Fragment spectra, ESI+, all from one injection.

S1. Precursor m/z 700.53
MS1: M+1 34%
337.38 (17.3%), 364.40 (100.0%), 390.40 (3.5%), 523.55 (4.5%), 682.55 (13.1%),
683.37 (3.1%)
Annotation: Best ion formula, uncertain: C39H75NO7P+. Another ion of the same compound would help confirm this. Retention time: 5223 s. Collision energy 35.

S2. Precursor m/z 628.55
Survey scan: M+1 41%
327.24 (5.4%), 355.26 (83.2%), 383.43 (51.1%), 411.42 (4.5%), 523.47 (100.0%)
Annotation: Best ion formula, uncertain: C37H74NO6+. (p = 0.59). Retention time: 5226 s. Collision energy 35.

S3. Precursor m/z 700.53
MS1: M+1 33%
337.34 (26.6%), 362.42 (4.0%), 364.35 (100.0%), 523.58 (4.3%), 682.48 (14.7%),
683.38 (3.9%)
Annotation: Best ion formula, uncertain: C39H75NO7P+. Another ion of the same compound would help confirm this. Retention time: 5227 s. Collision energy 35.

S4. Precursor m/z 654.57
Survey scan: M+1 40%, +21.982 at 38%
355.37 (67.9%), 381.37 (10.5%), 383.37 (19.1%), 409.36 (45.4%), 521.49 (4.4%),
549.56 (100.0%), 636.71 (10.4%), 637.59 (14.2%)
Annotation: Best ion formula, uncertain: C39H76NO6+. This scan alone may not settle the call. Retention time: 5228 s. Collision energy 35.

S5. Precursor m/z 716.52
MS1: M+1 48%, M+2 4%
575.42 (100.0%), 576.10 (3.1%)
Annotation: Best ion formula, uncertain: C39H75NO8P+. This scan alone may not settle the call. Retention time: 5228 s. Collision energy 35.

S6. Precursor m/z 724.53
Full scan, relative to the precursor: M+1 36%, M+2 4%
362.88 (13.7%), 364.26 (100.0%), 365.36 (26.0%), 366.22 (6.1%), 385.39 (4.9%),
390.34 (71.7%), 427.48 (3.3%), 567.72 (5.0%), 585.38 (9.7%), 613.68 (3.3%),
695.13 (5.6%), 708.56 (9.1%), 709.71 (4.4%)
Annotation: Best ion formula, uncertain: C41H75NO7P+. (p = 0.74). Retention time: 5229 s. Collision energy 35.

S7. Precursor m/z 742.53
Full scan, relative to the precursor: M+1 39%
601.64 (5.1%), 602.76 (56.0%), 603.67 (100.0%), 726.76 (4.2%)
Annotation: Best ion formula, uncertain: C41H77NO8P+. Another ion of the same compound would help confirm this. Retention time: 5230 s. Collision energy 35.

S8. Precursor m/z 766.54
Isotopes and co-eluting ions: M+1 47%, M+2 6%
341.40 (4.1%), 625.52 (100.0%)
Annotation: Best ion formula, uncertain: C43H77NO8P+. Retention time: 5231 s. Collision energy 35.

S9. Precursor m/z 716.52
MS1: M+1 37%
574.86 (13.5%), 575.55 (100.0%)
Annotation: Best ion formula, uncertain: C39H75NO8P+. This scan alone may not settle the call. Retention time: 5231 s. Collision energy 35.

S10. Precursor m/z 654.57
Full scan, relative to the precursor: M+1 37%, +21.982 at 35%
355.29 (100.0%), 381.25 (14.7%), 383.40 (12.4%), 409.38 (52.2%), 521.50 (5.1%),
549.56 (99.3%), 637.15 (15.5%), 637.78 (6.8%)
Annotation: Best ion formula, uncertain: C39H76NO6+. (p = 0.71). Retention time: 5232 s. Collision energy 35.

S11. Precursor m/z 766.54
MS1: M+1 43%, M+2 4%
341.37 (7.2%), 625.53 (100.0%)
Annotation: Best ion formula, uncertain: C43H77NO8P+. This scan alone may not settle the call. (p = 0.70). Retention time: 5233 s. Collision energy 35.

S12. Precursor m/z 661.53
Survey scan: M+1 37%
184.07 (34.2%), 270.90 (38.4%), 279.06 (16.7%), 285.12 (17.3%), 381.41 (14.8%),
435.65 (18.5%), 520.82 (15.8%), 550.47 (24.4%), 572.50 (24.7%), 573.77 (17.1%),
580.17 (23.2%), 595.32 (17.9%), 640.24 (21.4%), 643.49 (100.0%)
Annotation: A weak lead: SM 31:1;O2, C36H73N2O6P, [M+H]+. Retention time: 5235 s. Collision energy 35.

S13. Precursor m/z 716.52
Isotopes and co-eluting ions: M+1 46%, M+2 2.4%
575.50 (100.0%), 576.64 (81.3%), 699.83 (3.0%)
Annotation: Best ion formula, uncertain: C39H75NO8P+. (p = 0.69). Retention time: 5235 s. Collision energy 35.

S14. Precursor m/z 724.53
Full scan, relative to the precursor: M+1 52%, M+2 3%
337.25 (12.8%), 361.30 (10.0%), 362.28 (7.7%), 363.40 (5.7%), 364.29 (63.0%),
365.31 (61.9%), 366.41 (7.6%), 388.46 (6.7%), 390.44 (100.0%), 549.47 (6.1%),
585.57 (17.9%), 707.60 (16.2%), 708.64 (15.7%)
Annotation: Best ion formula, uncertain: C41H75NO7P+. This scan alone may not settle the call. Retention time: 5236 s. Collision energy 35.

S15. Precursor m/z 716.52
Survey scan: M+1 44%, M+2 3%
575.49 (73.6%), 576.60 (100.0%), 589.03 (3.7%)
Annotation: Best ion formula, uncertain: C39H75NO8P+. This scan alone may not settle the call. Retention time: 5237 s. Collision energy 35.

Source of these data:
Listed for the study as a whole: food metagenome, blank sample
Instrument: LTQ-FT (Thermo Fisher Scientific)
Sample: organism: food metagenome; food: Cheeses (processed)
Project: Untargeted metabolome analysis of foods using LC-MS (1)
